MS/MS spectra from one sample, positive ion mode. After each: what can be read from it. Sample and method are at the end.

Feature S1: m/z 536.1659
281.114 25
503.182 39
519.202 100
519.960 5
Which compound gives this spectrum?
Likely siloxane background ion. A better scan would help confirm this. (p = 0.93). RT = 66 s

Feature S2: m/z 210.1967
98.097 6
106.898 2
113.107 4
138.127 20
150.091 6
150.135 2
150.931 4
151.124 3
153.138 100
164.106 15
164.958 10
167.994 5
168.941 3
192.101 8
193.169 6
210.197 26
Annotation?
Ion C12H24N3+, likely [M+H]+ of C12H23N3; structure open. A better scan would help confirm this. (p = 0.79). RT = 67 s.
Peaks:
m/z 210.197 C12H24N3+ (precursor)
m/z 193.169 C12H21N2+ loss of NH3
m/z 153.138 C9H17N2+ loss of C3H7N
m/z 138.127 C9H16N+ loss of C3H8N2
m/z 98.097 C6H12N+

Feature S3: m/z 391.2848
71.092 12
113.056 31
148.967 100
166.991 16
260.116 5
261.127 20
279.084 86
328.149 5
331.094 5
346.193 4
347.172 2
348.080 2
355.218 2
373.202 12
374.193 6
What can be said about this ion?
Tentative composition C24H39O4+. A better scan would help confirm this. Much of the strong signal is not assigned to this ion. RT = 70 s

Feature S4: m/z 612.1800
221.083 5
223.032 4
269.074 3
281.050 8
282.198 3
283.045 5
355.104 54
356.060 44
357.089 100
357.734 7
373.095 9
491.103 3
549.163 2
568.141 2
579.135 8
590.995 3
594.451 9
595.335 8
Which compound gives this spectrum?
Likely siloxane background ion. A better scan would help confirm this. (p = 0.91). RT = 72 s

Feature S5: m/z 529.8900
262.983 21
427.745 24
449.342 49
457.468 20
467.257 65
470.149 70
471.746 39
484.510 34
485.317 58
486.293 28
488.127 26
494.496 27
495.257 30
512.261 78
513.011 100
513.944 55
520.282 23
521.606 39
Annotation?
Likely inorganic or metal-containing ion. A better scan would help confirm this. (p = 0.78). RT = 77 s

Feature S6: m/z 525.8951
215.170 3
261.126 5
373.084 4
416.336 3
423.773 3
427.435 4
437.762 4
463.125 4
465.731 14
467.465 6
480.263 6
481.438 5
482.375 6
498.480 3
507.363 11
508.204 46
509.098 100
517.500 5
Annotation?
Likely inorganic or metal-containing ion. A better scan would help confirm this. (p = 0.78). RT = 80 s

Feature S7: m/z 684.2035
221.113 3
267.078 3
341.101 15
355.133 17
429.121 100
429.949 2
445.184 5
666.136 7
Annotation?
Likely siloxane background ion. A better scan would help confirm this. (p = 0.93). RT = 84 s

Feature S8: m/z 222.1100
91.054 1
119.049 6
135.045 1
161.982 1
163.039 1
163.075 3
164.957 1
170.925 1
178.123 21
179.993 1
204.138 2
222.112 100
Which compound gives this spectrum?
Ion C12H16NO3+, likely [M+H]+ of C12H15NO3; structure open. (p = 0.87). RT = 86 s.
Peaks:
m/z 222.112 C12H16NO3+ (precursor)
m/z 178.123 C11H16NO+ loss of CO2
m/z 163.075 C10H11O2+ loss of C2H5NO
m/z 163.039 C9H7O3+ loss of C3H9N
m/z 119.049 C8H7O+

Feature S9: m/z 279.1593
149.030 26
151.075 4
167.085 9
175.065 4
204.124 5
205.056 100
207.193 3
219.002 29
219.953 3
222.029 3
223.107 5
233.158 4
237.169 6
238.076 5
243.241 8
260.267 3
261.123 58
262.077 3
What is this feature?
Composition C16H23O4+; not identified further. A better scan would help confirm this. Much of the strong signal is not assigned to this ion. RT = 97 s

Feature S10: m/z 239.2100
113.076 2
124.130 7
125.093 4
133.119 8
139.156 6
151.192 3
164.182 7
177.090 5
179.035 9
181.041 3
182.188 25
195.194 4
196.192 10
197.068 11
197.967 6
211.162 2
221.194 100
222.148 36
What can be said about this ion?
Composition C14H27N2O+; not identified further. A better scan would help confirm this. Much of the strong signal is not assigned to this ion. RT = 103 s

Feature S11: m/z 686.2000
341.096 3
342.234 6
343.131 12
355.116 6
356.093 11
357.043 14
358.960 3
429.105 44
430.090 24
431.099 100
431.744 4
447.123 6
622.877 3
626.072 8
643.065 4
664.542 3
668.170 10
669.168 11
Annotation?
Likely siloxane background ion. A better scan would help confirm this. (p = 0.93). RT = 106 s

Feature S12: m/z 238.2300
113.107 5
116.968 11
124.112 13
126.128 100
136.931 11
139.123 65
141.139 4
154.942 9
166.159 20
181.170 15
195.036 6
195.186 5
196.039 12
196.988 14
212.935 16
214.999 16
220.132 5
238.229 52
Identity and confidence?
Formula: undetermined. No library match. RT = 109 s

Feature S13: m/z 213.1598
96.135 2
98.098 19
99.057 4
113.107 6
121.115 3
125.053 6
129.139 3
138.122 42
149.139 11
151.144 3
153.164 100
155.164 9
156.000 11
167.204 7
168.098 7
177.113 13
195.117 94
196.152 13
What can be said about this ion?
Composition C11H21N2O2+; not identified further. A better scan would help confirm this. Much of the strong signal is not assigned to this ion. RT = 112 s

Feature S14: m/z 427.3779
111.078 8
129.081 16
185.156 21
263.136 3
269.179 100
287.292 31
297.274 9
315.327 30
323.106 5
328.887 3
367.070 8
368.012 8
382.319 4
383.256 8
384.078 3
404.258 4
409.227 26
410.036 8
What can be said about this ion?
Tentative composition C26H51O4+. Much of the strong signal is not assigned to this ion. RT = 113 s

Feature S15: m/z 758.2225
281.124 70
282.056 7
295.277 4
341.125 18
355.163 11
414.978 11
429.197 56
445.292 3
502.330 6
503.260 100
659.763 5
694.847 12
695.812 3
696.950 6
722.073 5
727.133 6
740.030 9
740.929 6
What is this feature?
Likely siloxane background ion. A better scan would help confirm this. (p = 0.93). RT = 120 s

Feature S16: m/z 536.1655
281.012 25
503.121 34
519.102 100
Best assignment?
Likely siloxane background ion. A better scan would help confirm this. (p = 0.93). RT = 129 s

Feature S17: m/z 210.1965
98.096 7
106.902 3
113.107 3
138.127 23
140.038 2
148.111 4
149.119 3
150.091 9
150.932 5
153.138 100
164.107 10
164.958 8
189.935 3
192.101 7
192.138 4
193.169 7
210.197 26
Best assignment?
Ion C12H24N3+, likely [M+H]+ of C12H23N3; structure open. (p = 0.83). RT = 131 s.
Peaks:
m/z 210.197 C12H24N3+ (precursor)
m/z 193.169 C12H21N2+ loss of NH3
m/z 153.138 C9H17N2+ loss of C3H7N
m/z 138.127 C9H16N+ loss of C3H8N2
m/z 98.096 C6H12N+

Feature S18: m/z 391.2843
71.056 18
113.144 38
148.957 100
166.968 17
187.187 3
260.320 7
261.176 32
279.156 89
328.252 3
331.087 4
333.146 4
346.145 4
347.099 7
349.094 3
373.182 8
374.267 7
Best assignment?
Tentative composition C24H39O4+. Much of the strong signal is not assigned to this ion. RT = 133 s

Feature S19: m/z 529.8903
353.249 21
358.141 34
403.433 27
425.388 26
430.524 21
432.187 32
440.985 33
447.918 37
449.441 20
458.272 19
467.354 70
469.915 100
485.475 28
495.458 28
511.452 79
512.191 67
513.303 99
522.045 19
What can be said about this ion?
Likely inorganic or metal-containing ion. A better scan would help confirm this. (p = 0.78). RT = 141 s

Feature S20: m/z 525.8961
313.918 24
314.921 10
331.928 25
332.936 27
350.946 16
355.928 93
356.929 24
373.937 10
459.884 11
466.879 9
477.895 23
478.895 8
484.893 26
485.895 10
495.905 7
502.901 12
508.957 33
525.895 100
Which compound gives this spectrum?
Likely inorganic or metal-containing ion. (p = 0.80). RT = 141 s

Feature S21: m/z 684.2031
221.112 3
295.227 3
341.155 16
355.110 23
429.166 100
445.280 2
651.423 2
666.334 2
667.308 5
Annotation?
Likely siloxane background ion. A better scan would help confirm this. (p = 0.93). RT = 147 s

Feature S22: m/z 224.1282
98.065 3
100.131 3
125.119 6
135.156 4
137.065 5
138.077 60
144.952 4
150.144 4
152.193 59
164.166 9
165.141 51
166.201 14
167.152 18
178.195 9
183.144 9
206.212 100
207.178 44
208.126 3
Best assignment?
Composition C12H18NO3+; not identified further. A better scan would help confirm this. Much of the strong signal is not assigned to this ion. RT = 157 s

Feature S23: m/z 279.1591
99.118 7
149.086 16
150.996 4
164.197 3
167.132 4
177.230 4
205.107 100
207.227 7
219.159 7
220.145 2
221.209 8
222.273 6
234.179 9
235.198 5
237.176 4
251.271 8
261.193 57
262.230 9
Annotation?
Composition C16H23O4+; not identified further. A better scan would help confirm this. Much of the strong signal is not assigned to this ion. RT = 161 s

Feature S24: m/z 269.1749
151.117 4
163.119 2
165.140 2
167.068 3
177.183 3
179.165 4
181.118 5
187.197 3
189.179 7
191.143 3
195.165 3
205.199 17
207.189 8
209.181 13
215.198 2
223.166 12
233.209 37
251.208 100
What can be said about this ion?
Composition C15H25O4+; not identified further. A better scan would help confirm this. Much of the strong signal is not assigned to this ion. RT = 164 s

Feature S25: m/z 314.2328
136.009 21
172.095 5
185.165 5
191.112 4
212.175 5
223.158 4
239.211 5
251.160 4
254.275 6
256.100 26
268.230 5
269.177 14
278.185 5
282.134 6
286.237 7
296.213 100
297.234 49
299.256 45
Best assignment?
Tentative composition C17H32NO4+. A better scan would help confirm this. Much of the strong signal is not assigned to this ion. RT = 165 s

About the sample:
Organism: Homo sapiens
MS platform: LTQ Orbitrap Velos
Preparation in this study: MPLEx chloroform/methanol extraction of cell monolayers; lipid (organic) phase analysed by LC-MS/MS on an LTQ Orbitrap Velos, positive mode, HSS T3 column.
Time: 36 h
Method: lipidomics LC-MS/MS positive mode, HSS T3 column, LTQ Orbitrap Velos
Material: primary human airway epithelial cells
Treatment: mock infection
Project: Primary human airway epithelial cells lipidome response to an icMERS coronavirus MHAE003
